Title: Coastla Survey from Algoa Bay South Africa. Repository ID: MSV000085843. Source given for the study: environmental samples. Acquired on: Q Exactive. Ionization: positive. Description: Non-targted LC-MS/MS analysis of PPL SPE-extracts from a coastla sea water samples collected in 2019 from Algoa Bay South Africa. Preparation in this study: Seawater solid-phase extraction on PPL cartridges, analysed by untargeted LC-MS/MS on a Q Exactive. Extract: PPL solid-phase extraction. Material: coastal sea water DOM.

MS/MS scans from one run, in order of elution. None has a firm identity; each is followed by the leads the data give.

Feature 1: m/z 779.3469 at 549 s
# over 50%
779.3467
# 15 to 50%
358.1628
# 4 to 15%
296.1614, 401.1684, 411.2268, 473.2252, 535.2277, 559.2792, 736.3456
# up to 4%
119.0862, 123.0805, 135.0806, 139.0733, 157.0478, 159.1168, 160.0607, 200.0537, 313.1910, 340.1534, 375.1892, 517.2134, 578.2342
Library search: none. Formula: undetermined. By mass alone: 160.0607 C6H10NO4+, 159.1168 C12H15+, 135.0806 C9H11O+, 123.0805 C8H11O+, 119.0862 C9H11+.

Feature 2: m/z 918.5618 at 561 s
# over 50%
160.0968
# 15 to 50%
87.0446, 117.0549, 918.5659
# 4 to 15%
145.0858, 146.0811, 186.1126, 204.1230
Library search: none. Formula: undetermined. By mass alone: 160.0968 C7H14NO3+, 146.0811 C6H12NO3+, 145.0858 C7H13O3+, 117.0549 C5H9O3+, 87.0446 C4H7O2+.

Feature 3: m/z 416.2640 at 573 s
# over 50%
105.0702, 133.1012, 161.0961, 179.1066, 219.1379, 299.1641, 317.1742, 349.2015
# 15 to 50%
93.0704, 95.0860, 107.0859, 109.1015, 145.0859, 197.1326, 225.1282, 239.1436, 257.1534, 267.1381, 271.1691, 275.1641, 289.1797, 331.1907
C21H38NO7+; most likely C21H34O7 as [M+NH4]+. No structure assigned. This scan alone may not settle the call.
Peak formulas, by exact mass: 349.2015 C20H29O5+ (CH9NO2 lost); 331.1907 C20H27O4+ (CH11NO3 lost); 317.1742 C19H25O4+ (C2H13NO3 lost); 299.1641 C19H23O3+ (C2H15NO4 lost); 289.1797 C18H25O3+ (C3H13NO4 lost); 271.1691 C18H23O2+ (C3H15NO5 lost); 225.1282 C16H17O+ (C5H21NO6 lost); 219.1379 C14H19O2+ (C7H19NO5 lost); 197.1326 C15H17+; 179.1066 C11H15O2+; 161.0961 C11H13O+; 145.0859 C7H13O3+; 133.1012 C10H13+; 109.1015 C8H13+; 107.0859 C8H11+; 105.0702 C8H9+; 95.0860 C7H11+; 93.0704 C7H9+

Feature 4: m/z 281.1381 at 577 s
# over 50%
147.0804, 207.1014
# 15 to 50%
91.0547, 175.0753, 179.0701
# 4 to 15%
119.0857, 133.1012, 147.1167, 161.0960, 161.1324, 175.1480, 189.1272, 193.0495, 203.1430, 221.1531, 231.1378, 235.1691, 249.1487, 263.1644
C15H21O5+; most likely C15H20O5 as [M+H]+. No structure assigned.
Peak formulas, by exact mass: 207.1014 C12H15O3+ (C3H6O2 lost); 203.1430 C14H19O+ (CH2O4 lost); 193.0495 C10H9O4+ (C5H12O lost); 189.1272 C13H17O+ (C2H4O4 lost); 179.0701 C10H11O3+ (C5H10O2 lost); 175.1480 C13H19+ (C2H2O5 lost); 175.0753 C11H11O2+ (C4H10O3 lost); 161.1324 C12H17+ (C3H4O5 lost); 161.0960 C11H13O+ (C4H8O4 lost); 147.1167 C11H15+ (C4H6O5 lost); 147.0804 C10H11O+ (C5H10O4 lost); 133.1012 C10H13+ (C5H8O5 lost); 119.0857 C9H11+ (C6H10O5 lost); 91.0547 C7H7+ (C8H14O5 lost)

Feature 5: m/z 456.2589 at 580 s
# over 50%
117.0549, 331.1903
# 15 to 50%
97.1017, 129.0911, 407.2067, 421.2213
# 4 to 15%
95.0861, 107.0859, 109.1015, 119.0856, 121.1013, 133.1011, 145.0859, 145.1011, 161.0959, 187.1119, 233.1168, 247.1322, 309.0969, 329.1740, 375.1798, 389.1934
Tentative composition C23H38NO8+.
Peak formulas, by exact mass: 407.2067 C22H31O7+ (CH7NO lost); 375.1798 C21H27O6+ (C2H11NO2 lost); 331.1903 C20H27O4+ (C3H11NO4 lost); 247.1322 C15H19O3+; 233.1168 C14H17O3+; 187.1119 C13H15O+; 161.0959 C11H13O+; 145.1011 C11H13+; 145.0859 C7H13O3+; 133.1011 C10H13+; 129.0911 C7H13O2+; 121.1013 C9H13+; 119.0856 C9H11+; 117.0549 C5H9O3+; 109.1015 C8H13+; 107.0859 C8H11+; 97.1017 C7H13+; 95.0861 C7H11+

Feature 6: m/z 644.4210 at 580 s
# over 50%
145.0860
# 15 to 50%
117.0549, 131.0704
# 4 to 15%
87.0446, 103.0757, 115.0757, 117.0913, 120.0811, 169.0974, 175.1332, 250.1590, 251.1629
C30H62NO13+; most likely C30H58O13 as [M+NH4]+. No structure assigned. This scan alone may not settle the call.
Peak formulas, by exact mass: 250.1590 C18H20N+; 175.1332 C9H19O3+; 145.0860 C7H13O3+; 131.0704 C6H11O3+; 117.0913 C6H13O2+; 117.0549 C5H9O3+; 115.0757 C6H11O2+; 103.0757 C5H11O2+; 87.0446 C4H7O2+

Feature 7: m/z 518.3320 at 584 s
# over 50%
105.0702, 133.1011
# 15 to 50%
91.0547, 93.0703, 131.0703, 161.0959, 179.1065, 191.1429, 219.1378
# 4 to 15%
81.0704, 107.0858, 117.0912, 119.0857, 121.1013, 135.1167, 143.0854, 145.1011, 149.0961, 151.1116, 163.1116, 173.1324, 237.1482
C26H48NO9+; most likely C26H44O9 as [M+NH4]+. No structure assigned.
Peak formulas, by exact mass: 237.1482 C14H21O3+; 219.1378 C14H19O2+; 191.1429 C13H19O+; 179.1065 C11H15O2+; 173.1324 C13H17+; 163.1116 C11H15O+; 161.0959 C11H13O+; 151.1116 C10H15O+; 149.0961 C10H13O+; 145.1011 C11H13+; 143.0854 C11H11+; 135.1167 C10H15+; 133.1011 C10H13+; 131.0703 C6H11O3+; 121.1013 C9H13+; 119.0857 C9H11+; 117.0912 C6H13O2+; 107.0858 C8H11+; 105.0702 C8H9+; 93.0703 C7H9+; 91.0547 C7H7+; 81.0704 C6H9+

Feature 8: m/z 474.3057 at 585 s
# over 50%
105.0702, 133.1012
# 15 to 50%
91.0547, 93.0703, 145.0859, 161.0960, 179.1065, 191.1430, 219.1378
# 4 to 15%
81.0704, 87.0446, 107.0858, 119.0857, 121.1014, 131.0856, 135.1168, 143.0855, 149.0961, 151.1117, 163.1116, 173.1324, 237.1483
Tentative composition C24H44NO8+.
Peak formulas, by exact mass: 237.1483 C14H21O3+; 219.1378 C14H19O2+; 191.1430 C13H19O+; 179.1065 C11H15O2+; 173.1324 C13H17+; 163.1116 C11H15O+; 161.0960 C11H13O+; 151.1117 C10H15O+; 149.0961 C10H13O+; 145.0859 C7H13O3+; 143.0855 C11H11+; 135.1168 C10H15+; 133.1012 C10H13+; 131.0856 C10H11+; 121.1014 C9H13+; 119.0857 C9H11+; 107.0858 C8H11+; 105.0702 C8H9+; 93.0703 C7H9+; 91.0547 C7H7+; 87.0446 C4H7O2+; 81.0704 C6H9+

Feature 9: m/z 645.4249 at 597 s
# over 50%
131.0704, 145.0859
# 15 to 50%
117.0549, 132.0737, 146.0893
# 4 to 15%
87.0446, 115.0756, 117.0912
C30H62NO13+; most likely C30H58O13 as [M+NH4]+. No structure assigned. The selected precursor is its M+1 isotope peak.

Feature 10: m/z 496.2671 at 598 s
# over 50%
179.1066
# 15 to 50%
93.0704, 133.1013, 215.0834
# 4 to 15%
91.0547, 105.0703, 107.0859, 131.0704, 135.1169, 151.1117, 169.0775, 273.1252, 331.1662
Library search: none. Candidate ion formulas, none certain: C22H43NO9P+ 0.76. The first would be C22H42NO9P as [M+H]+. If C22H43NO9P+: main product ions: 273.1252 C13H22O4P+, 215.0834 C10H16O3P+, 179.1066 C11H15O2+, 151.1117 C10H15O+, 135.1169 C10H15+, 133.1013 C10H13+, 131.0704 C6H11O3+, 107.0859 C8H11+, 105.0703 C8H9+, 93.0704 C7H9+, 91.0547 C7H7+.

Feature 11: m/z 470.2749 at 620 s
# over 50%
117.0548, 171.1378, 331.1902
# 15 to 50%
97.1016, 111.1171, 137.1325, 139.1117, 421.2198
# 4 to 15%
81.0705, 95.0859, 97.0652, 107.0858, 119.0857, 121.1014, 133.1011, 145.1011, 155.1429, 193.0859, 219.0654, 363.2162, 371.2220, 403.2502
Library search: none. Candidate ion formulas, none certain: C24H40NO8+ 0.55. The first would be C24H36O8 as [M+NH4]+. If C24H40NO8+: assigned ions: 371.2220 C23H31O4+, 363.2162 C21H31O5+, 219.0654 C12H11O4+, 193.0859 C11H13O3+, 171.1378 C10H19O2+, 155.1429 C10H19O+, 145.1011 C11H13+, 139.1117 C9H15O+, 137.1325 C10H17+, 133.1011 C10H13+, 121.1014 C9H13+, 119.0857 C9H11+, 117.0548 C5H9O3+, 111.1171 C8H15+, 107.0858 C8H11+, 97.1016 C7H13+, 97.0652 C6H9O+, 95.0859 C7H11+, 81.0705 C6H9+.

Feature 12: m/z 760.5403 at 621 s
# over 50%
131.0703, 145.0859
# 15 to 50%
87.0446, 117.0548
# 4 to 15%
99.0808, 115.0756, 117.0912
C37H78NO14+; most likely C37H74O14 as [M+NH4]+. No structure assigned.
Peak formulas, by exact mass: 145.0859 C7H13O3+; 131.0703 C6H11O3+; 117.0912 C6H13O2+; 117.0548 C5H9O3+; 115.0756 C6H11O2+; 99.0808 C6H11O+; 87.0446 C4H7O2+

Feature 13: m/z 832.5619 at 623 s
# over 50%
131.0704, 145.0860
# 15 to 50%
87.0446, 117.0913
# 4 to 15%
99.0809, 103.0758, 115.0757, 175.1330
Tentative composition C40H82NO16+.
Peak formulas, by exact mass: 175.1330 C9H19O3+; 145.0860 C7H13O3+; 131.0704 C6H11O3+; 117.0913 C6H13O2+; 115.0757 C6H11O2+; 103.0758 C5H11O2+; 99.0809 C6H11O+; 87.0446 C4H7O2+

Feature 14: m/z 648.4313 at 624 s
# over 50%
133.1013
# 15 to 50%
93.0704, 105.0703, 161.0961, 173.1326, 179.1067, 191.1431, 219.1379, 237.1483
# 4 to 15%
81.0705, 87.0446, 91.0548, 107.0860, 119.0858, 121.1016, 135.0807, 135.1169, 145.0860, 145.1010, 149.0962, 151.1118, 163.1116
C33H62NO11+; most likely C33H58O11 as [M+NH4]+. No structure assigned. This scan alone may not settle the call.
Possible structures for C33H58O11 [M+NH4]+ (probability): 0.08 CCCCCCCCCc1ccc(OCCOCCOCCOCCOCCOCCOCCOCCOCC(=O)O)cc1 (in silico); 0.03 CCC(C)CCC(CC)c1ccc(OCCOCCOCCOCCOCCOCCOCCOCCOCC(=O)O)cc1; 0.89 not listed
Peak formulas, by exact mass: 237.1483 C14H21O3+; 219.1379 C14H19O2+; 191.1431 C13H19O+; 179.1067 C11H15O2+; 173.1326 C13H17+; 163.1116 C11H15O+; 161.0961 C11H13O+; 151.1118 C10H15O+; 149.0962 C10H13O+; 145.1010 C11H13+; 145.0860 C7H13O3+; 135.1169 C10H15+; 135.0807 C9H11O+; 133.1013 C10H13+; 121.1016 C9H13+; 119.0858 C9H11+; 107.0860 C8H11+; 105.0703 C8H9+; 93.0704 C7H9+; 91.0548 C7H7+; 87.0446 C4H7O2+; 81.0705 C6H9+

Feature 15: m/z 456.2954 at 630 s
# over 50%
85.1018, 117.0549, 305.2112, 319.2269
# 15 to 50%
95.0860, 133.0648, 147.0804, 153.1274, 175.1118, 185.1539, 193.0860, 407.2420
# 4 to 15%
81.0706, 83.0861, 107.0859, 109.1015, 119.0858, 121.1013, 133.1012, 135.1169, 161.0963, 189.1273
C24H42NO7+; most likely C24H38O7 as [M+NH4]+. No structure assigned.
Peak formulas, by exact mass: 319.2269 C20H31O3+ (C4H11NO4 lost); 305.2112 C19H29O3+ (C5H13NO4 lost); 193.0860 C11H13O3+; 189.1273 C13H17O+; 185.1539 C11H21O2+; 175.1118 C12H15O+; 161.0963 C11H13O+; 153.1274 C10H17O+; 147.0804 C10H11O+; 135.1169 C10H15+; 133.1012 C10H13+; 133.0648 C9H9O+; 121.1013 C9H13+; 119.0858 C9H11+; 117.0549 C5H9O3+; 109.1015 C8H13+; 107.0859 C8H11+; 95.0860 C7H11+; 85.1018 C6H13+; 83.0861 C6H11+; 81.0706 C6H9+

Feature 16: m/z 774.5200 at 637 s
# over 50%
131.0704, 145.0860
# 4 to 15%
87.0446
C37H76NO15+; most likely C37H72O15 as [M+NH4]+. No structure assigned.
Peak formulas, by exact mass: 145.0860 C7H13O3+; 131.0704 C6H11O3+; 87.0446 C4H7O2+

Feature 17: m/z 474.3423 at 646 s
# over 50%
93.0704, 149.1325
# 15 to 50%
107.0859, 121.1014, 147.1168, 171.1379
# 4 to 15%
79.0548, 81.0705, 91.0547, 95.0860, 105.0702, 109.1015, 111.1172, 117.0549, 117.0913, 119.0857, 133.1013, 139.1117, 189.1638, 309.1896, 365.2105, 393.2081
Tentative composition C25H48NO7+.
Peak formulas, by exact mass: 189.1638 C14H21+; 171.1379 C10H19O2+; 149.1325 C11H17+; 147.1168 C11H15+; 139.1117 C9H15O+; 133.1013 C10H13+; 121.1014 C9H13+; 119.0857 C9H11+; 117.0913 C6H13O2+; 117.0549 C5H9O3+; 111.1172 C8H15+; 109.1015 C8H13+; 107.0859 C8H11+; 105.0702 C8H9+; 95.0860 C7H11+; 93.0704 C7H9+; 91.0547 C7H7+; 81.0705 C6H9+; 79.0548 C6H7+

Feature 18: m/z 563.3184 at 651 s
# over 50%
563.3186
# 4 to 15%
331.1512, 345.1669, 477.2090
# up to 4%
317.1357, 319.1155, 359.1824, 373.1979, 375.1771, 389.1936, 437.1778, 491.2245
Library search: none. Formula: undetermined.

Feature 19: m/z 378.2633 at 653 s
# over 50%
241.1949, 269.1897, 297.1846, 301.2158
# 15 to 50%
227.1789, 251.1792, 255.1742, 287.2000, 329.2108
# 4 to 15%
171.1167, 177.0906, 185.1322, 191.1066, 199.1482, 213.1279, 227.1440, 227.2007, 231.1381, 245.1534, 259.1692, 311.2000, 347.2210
C22H36NO4+; most likely C22H32O4 as [M+NH4]+. No structure assigned.
Peak formulas, by exact mass: 329.2108 C21H29O3+ (CH7NO lost); 301.2158 C20H29O2+ (C2H7NO2 lost); 297.1846 C20H25O2+ (C2H11NO2 lost); 287.2000 C19H27O2+ (C3H9NO2 lost); 269.1897 C19H25O+ (C3H11NO3 lost); 259.1692 C17H23O2+ (C5H13NO2 lost); 251.1792 C19H23+ (C3H13NO4 lost); 245.1534 C16H21O2+ (C6H15NO2 lost); 241.1949 C18H25+ (C4H11NO4 lost); 231.1381 C15H19O2+ (C7H17NO2 lost); 227.2007 C14H27O2+ (C8H9NO2 lost); 227.1789 C17H23+ (C5H13NO4 lost); 199.1482 C15H19+ (C7H17NO4 lost); 191.1066 C12H15O2+ (C10H21NO2 lost); 185.1322 C14H17+ (C8H19NO4 lost); 177.0906 C11H13O2+; 171.1167 C13H15+

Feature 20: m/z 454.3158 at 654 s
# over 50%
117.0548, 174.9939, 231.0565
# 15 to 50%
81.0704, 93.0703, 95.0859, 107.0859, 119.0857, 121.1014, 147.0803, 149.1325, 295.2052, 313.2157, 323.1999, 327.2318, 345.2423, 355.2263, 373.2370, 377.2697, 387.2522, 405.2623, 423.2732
Tentative composition C25H44NO6+.
Peak formulas, by exact mass: 377.2697 C23H37O4+ (C2H7NO2 lost); 373.2370 C23H33O4+ (C2H11NO2 lost); 355.2263 C23H31O3+ (C2H13NO3 lost); 345.2423 C22H33O3+ (C3H11NO3 lost); 327.2318 C22H31O2+ (C3H13NO4 lost); 149.1325 C11H17+; 147.0803 C10H11O+; 121.1014 C9H13+; 119.0857 C9H11+; 117.0548 C5H9O3+; 107.0859 C8H11+; 95.0859 C7H11+; 93.0703 C7H9+; 81.0704 C6H9+

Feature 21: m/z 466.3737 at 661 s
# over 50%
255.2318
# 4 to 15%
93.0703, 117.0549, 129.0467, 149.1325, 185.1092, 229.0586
Tentatively CCCCCCCCCCCCCOCCOCCOCCOCCOCC(=O)OC or a related isomer (C24H48O7, [M+NH4]+). This scan alone may not settle the call.
Possible structures for C24H48O7 [M+NH4]+ (probability): 0.53 CCCCCCCCCCCCCOCCOCCOCCOCCOCC(=O)OC; 0.47 not listed
Peak formulas, by exact mass: 255.2318 C16H31O2+; 149.1325 C11H17+; 117.0549 C5H9O3+; 93.0703 C7H9+

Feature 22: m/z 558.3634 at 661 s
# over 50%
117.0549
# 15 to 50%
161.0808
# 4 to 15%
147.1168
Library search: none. Candidate ion formulas, none certain: C29H52NO9+ 0.90. If C29H52NO9+: main product ions: 161.0808 C7H13O4+, 147.1168 C11H15+, 117.0549 C5H9O3+.
